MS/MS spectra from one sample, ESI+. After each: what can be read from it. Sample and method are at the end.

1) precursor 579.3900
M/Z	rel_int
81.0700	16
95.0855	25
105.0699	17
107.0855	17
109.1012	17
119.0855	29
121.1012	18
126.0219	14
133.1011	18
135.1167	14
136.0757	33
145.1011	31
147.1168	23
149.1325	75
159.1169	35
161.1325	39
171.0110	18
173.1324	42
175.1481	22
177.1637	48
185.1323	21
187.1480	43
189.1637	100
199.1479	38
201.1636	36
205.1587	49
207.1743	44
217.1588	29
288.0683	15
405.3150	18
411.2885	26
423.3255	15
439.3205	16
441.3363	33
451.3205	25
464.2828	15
Fragments with one fitting formula: 173.1324 C13H17+, 161.1325 C12H17+, 159.1169 C12H15+, 149.1325 C11H17+, 147.1168 C11H15+, 145.1011 C11H13+, 135.1167 C10H15+, 133.1011 C10H13+, 119.0855 C9H11+, 109.1012 C8H13+, 107.0855 C8H11+, 105.0699 C8H9+, 95.0855 C7H11+, 81.0700 C6H9+. No confident formula. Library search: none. Retention time: 196 s.

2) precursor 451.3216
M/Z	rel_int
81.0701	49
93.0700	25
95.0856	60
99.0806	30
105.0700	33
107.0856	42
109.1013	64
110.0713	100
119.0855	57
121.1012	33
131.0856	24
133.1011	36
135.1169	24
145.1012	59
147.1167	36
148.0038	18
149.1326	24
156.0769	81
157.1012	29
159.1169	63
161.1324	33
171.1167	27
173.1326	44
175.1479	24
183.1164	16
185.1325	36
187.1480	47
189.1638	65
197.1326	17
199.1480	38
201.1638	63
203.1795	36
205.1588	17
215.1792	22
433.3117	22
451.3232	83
The ion is C30H43O3+. Class: Prenol lipids. Retention time: 196 s.
Peaks:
  m/z 81.0701 C6H9+
  m/z 93.0700 C7H9+
  m/z 95.0856 C7H11+
  m/z 99.0806 C6H11O+
  m/z 105.0700 C8H9+
  m/z 107.0856 C8H11+
  m/z 109.1013 C8H13+
  m/z 119.0855 C9H11+
  m/z 131.0856 C10H11+
  m/z 133.1011 C10H13+
  m/z 135.1169 C10H15+
  m/z 145.1012 C11H13+
  m/z 147.1167 C11H15+
  m/z 149.1326 C11H17+
  m/z 157.1012 C12H13+
  m/z 159.1169 C12H15+
  m/z 161.1324 C12H17+
  m/z 171.1167 C13H15+
  m/z 173.1326 C13H17+
  m/z 175.1479 C13H19+
  m/z 183.1164 C14H15+
  m/z 185.1325 C14H17+
  m/z 187.1480 C14H19+
  m/z 189.1638 C14H21+
  m/z 197.1326 C15H17+
  m/z 199.1480 C15H19+
  m/z 201.1638 C15H21+
  m/z 203.1795 C15H23+
  m/z 205.1588 C14H21O+
  m/z 215.1792 C16H23+
  m/z 433.3117 C30H41O2+ loss of H2O
  m/z 451.3232 precursor

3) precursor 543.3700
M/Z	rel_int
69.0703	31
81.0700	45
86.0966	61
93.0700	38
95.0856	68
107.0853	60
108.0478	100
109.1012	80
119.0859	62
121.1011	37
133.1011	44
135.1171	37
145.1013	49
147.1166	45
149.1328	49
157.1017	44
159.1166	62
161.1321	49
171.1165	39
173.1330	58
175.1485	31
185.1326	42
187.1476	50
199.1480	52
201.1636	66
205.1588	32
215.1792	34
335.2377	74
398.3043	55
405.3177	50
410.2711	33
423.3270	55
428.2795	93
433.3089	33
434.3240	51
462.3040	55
Fragments with one fitting formula: 173.1330 C13H17+, 171.1165 C13H15+, 161.1321 C12H17+, 159.1166 C12H15+, 157.1017 C12H13+, 149.1328 C11H17+, 147.1166 C11H15+, 145.1013 C11H13+, 135.1171 C10H15+, 133.1011 C10H13+, 119.0859 C9H11+, 109.1012 C8H13+, 107.0853 C8H11+, 95.0856 C7H11+, 93.0700 C7H9+, 86.0966 C5H12N+, 81.0700 C6H9+, 69.0703 C5H9+. No confident formula. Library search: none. Retention time: 197 s.

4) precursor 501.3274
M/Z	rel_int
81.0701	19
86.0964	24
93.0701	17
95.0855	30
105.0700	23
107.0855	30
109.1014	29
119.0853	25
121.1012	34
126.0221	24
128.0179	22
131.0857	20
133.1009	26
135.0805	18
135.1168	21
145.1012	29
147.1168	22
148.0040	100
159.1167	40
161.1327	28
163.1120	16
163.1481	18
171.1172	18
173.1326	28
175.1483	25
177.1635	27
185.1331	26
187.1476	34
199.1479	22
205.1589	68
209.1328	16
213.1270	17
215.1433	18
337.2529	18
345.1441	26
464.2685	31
Tentative composition C24H45N4O7+. This spectrum alone may not be enough to confirm it. Retention time: 198 s.
Peaks:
  m/z 81.0701 C6H9+
  m/z 86.0964 C5H12N+
  m/z 93.0701 C7H9+
  m/z 95.0855 C7H11+
  m/z 105.0700 C8H9+
  m/z 107.0855 C8H11+
  m/z 109.1014 C8H13+
  m/z 119.0853 C9H11+
  m/z 131.0857 C10H11+
  m/z 133.1009 C10H13+
  m/z 135.0805 C9H11O+
  m/z 135.1168 C10H15+
  m/z 145.1012 C11H13+
  m/z 147.1168 C11H15+
  m/z 159.1167 C12H15+
  m/z 161.1327 C12H17+
  m/z 163.1120 C11H15O+
  m/z 163.1481 C12H19+
  m/z 171.1172 C13H15+
  m/z 173.1326 C13H17+
  m/z 175.1483 C13H19+
  m/z 177.1635 C13H21+
  m/z 185.1331 C14H17+
  m/z 187.1476 C14H19+
  m/z 199.1479 C15H19+
  m/z 205.1589 C14H21O+
  m/z 209.1328 C16H17+
  m/z 213.1270 C15H17O+
  m/z 215.1433 C15H19O+
  m/z 337.2529 C22H31N3+•

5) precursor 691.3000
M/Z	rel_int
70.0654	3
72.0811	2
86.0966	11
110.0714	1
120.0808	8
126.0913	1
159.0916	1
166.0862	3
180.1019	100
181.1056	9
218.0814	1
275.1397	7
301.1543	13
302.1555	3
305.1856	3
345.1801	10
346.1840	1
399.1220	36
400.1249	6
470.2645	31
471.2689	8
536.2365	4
Fragments with one fitting formula: 120.0808 C8H10N+, 86.0966 C5H12N+. No confident formula. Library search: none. Retention time: 198 s.

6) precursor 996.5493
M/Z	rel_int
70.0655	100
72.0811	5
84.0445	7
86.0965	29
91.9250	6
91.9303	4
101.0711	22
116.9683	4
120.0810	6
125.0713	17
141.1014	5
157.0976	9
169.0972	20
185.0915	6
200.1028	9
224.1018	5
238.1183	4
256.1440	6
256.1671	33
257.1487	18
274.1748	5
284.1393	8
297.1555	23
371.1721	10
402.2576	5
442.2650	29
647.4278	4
Ion C48H74N11O12+, likely [M+H]+ of C48H73N11O12; structure open. Class: Polypeptides. Retention time: 199 s.
Peaks:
  m/z 70.0655 C4H8N+
  m/z 72.0811 C4H10N+
  m/z 84.0445 C4H6NO+
  m/z 86.0965 C5H12N+
  m/z 101.0711 C4H9N2O+
  m/z 120.0810 C8H10N+
  m/z 125.0713 C6H9N2O+
  m/z 141.1014 C7H13N2O+
  m/z 157.0976 C7H13N2O2+
  m/z 169.0972 C8H13N2O2+
  m/z 185.0915 C8H13N2O3+
  m/z 200.1028 C8H14N3O3+
  m/z 256.1440 C15H18N3O+
  m/z 284.1393 C16H18N3O2+

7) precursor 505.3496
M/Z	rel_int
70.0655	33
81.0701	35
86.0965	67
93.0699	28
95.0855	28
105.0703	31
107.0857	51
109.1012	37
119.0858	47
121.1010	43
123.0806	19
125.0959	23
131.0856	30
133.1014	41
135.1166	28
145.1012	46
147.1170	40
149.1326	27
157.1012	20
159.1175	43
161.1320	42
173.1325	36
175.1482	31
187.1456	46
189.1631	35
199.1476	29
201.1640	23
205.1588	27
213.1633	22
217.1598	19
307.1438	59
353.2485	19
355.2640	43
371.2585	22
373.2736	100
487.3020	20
Fragments with one fitting formula: 173.1325 C13H17+, 161.1320 C12H17+, 159.1175 C12H15+, 157.1012 C12H13+, 149.1326 C11H17+, 147.1170 C11H15+, 145.1012 C11H13+, 135.1166 C10H15+, 133.1014 C10H13+, 131.0856 C10H11+, 119.0858 C9H11+, 109.1012 C8H13+, 107.0857 C8H11+, 105.0703 C8H9+, 95.0855 C7H11+, 93.0699 C7H9+, 86.0965 C5H12N+, 81.0701 C6H9+, 70.0655 C4H8N+. No confident formula. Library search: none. Retention time: 200 s.

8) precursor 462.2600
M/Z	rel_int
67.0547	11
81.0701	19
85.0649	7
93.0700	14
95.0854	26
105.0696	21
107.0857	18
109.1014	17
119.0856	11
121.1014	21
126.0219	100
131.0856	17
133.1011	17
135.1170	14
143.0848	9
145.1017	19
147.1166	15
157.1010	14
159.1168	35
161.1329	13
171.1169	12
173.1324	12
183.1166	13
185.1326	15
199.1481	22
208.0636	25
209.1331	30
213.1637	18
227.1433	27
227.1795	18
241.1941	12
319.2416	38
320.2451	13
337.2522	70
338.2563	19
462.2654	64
Fragments with one fitting formula: 173.1324 C13H17+, 171.1169 C13H15+, 161.1329 C12H17+, 159.1168 C12H15+, 157.1010 C12H13+, 147.1166 C11H15+, 145.1017 C11H13+, 135.1170 C10H15+, 133.1011 C10H13+, 131.0856 C10H11+, 119.0856 C9H11+, 109.1014 C8H13+, 107.0857 C8H11+, 105.0696 C8H9+, 95.0854 C7H11+, 93.0700 C7H9+, 81.0701 C6H9+, 67.0547 C5H7+. Tentative formulas, best first: C20H42NNaO7P+ 0.30. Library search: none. Retention time: 202 s.

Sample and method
Source: Mus musculus
Instrument: Q Exactive
Study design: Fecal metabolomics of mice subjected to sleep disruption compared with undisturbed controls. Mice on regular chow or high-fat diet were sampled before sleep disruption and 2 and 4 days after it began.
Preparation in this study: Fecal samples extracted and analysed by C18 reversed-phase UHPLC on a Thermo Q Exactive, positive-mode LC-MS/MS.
Material: feces
Time: day 4 of sleep disruption
Strain: C57BL/6N
Medium: high-fat diet
Latitude and longitude as deposited: 42.06 N, 87.67 W
Treatment: control (no sleep disruption)
Method: C18 RP UHPLC, Q Exactive, positive mode
Study: ONR MouseStudy
